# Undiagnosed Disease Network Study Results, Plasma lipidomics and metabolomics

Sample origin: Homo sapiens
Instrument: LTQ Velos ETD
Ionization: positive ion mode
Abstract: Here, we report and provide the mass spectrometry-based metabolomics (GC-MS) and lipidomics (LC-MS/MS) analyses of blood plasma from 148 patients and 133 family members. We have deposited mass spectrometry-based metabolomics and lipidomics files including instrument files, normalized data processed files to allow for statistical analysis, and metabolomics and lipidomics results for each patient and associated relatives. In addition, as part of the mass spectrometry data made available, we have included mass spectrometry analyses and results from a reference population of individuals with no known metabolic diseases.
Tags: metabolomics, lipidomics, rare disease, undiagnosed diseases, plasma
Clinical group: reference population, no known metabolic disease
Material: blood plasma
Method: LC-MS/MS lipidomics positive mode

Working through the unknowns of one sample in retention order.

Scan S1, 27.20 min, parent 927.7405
597.543: 6 C37H73O5+; 601.614: 5; 623.558: 100; 624.533: 12; 645.596: 71;
646.691: 11; 647.570: 66; 648.543: 10; 671.610: 10; 909.799: 9
Call: Ion C59H100NaO6+, likely [M+Na]+ of C59H100O6; structure open. This scan alone may not settle the call.

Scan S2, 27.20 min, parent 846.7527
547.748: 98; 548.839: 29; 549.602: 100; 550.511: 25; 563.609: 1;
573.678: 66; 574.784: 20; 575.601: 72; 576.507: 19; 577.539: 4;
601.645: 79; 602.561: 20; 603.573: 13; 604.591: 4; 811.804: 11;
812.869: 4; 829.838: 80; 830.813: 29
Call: Composition C53H100NO6+; not identified further. This scan alone may not settle the call.

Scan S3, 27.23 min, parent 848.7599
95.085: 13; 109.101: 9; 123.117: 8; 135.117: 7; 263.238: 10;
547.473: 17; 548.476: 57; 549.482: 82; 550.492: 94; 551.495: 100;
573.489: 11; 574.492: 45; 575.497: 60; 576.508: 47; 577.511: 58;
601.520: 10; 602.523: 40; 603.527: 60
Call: Ion formula probably C53H100NO6+. The selected precursor is its M+2 isotope peak.

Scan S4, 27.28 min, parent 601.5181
93.070: 21 C7H9+; 95.085: 78 C7H11+; 97.101: 23 C7H13+; 107.086: 20 C8H11+; 109.101: 51 C8H13+;
111.117: 13 C8H15+; 121.101: 41 C9H13+; 123.117: 30 C9H15+; 133.101: 13 C10H13+; 135.117: 37 C10H15+;
137.133: 16 C10H17+; 149.133: 22 C11H17+; 161.133: 11 C12H17+; 163.148: 14 C12H19+; 247.243: 11 C18H31+;
263.238: 26 C18H31O+; 265.253: 20 C18H33O+; 601.520: 100 C39H69O4+ (precursor)
Call: Ion formula probably C39H69O4+.

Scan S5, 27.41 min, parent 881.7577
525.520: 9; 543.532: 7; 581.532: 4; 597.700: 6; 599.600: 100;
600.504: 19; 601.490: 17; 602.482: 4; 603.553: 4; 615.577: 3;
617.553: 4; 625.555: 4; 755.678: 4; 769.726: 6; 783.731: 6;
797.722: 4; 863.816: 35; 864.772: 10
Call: Ion formula probably C57H101O6+.

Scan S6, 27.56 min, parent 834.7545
313.340: 2; 535.588: 38; 537.597: 100 C37H77O+; 547.574: 14; 549.564: 32;
551.605: 6; 561.600: 83 C39H77O+; 563.583: 93; 565.607: 2; 575.611: 70 C40H79O+;
577.602: 33; 578.662: 2; 589.626: 9 C41H81O+; 591.622: 11; 603.634: 2;
799.824: 4; 817.130: 6; 817.885: 16
Call: Ion formula probably C52H100NO6+.

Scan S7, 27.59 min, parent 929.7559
597.625: 8; 599.614: 9 C42H79O+; 603.608: 4; 623.668: 8; 625.633: 65;
626.610: 6; 647.631: 100; 648.596: 8; 649.613: 10; 673.650: 24;
911.936: 4
Call: Ion formula probably C59H102NaO6+.

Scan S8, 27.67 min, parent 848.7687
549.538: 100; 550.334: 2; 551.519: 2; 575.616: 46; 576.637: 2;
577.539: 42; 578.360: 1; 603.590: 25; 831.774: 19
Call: Ion formula probably C53H102NO6+.
